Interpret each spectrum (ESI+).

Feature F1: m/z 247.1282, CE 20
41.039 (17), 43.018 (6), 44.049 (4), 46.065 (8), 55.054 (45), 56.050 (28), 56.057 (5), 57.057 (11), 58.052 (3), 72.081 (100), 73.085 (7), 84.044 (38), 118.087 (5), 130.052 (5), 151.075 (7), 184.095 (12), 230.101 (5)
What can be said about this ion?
Main product ions: 184.095 C9H14NO3+, 84.044 C4H6NO+, 72.081 C4H10N+, 56.050 C3H6N+, 55.054 C4H7+, 41.039 C3H5+. Tentatively gamma-glutamylvaline, CC(C)C(NC(=O)CCC(N)C(=O)O)C(=O)O (C10H18N2O5, [M+H]+). Likely class: Carboxylic acids and derivatives. Observed at 4.9 min.
Possible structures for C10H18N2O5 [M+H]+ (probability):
  gamma-glutamylvaline, CC(C)C(NC(=O)CCC(N)C(=O)O)C(=O)O (0.69)
  none of these (0.31)

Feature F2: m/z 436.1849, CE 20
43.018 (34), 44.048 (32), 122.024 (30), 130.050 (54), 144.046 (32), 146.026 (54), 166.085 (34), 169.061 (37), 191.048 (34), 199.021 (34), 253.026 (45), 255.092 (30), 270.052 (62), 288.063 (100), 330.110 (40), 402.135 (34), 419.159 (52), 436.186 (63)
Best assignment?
Mass differences fit NH3 to 419.159. By mass alone: 43.018 C2H3O+. Ranked ion formulas (unconfirmed): C19H31N3NaO5S+ (score 0.13, explains 82%). Observed at 4.9 min.

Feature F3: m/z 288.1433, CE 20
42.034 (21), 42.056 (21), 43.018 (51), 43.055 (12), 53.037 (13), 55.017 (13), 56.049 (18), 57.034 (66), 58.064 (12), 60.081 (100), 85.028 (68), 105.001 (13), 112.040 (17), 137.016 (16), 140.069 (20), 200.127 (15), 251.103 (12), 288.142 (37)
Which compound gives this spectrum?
Composition C13H22NO6+; not identified further. A better scan would help confirm this. Observed at 5.0 min.

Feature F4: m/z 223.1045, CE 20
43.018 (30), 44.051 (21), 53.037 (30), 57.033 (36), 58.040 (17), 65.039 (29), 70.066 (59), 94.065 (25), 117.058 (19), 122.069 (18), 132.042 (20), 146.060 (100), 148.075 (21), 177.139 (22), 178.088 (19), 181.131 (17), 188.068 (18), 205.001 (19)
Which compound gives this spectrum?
Mass differences fit H2O + NH3 to 188.068, C3H9NO2 to 132.042. By mass alone: 65.039 C5H5+, 57.033 C3H5O+, 43.018 C2H3O+. Observed at 5.0 min.

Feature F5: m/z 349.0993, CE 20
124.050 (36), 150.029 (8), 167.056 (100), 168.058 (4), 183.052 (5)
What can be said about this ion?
Likely siloxane background ion. Observed at 5.0 min.

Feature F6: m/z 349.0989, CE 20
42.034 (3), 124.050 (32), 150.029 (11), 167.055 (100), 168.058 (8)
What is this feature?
Likely siloxane background ion. Observed at 5.0 min.

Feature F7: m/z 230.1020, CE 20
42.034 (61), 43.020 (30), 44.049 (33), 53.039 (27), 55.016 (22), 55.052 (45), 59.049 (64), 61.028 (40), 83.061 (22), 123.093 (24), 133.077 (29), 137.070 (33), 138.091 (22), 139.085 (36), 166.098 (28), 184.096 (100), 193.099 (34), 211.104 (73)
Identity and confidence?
Best ion formula, uncertain: C10H16NO5+. A better scan would help confirm this. Observed at 5.0 min.

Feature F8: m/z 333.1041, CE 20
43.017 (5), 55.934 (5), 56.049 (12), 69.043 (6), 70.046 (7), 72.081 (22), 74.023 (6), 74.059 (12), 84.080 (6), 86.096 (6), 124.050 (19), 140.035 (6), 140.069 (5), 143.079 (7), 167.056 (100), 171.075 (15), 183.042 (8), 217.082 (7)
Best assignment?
Main product ions: 217.082 C9H9N6O+, 167.056 C6H7N4O2+, 124.050 C5H6N3O+, 74.059 C3H8NO+, 74.023 C2H4NO2+, 56.049 C3H6N+. Best ion formula, uncertain: C12H13N8O4+. Observed at 5.0 min.

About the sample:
Source: Homo sapiens
Mass spectrometer: Bruker TIMS tof MS
Run details: material: urine; extract: FASP residue (concentrate); chromatography: Reversed phase; Bruker Intensity Solo 1.8 C18-2 (2.1 × 100 mm 1.8 μm 90 Å)
Title: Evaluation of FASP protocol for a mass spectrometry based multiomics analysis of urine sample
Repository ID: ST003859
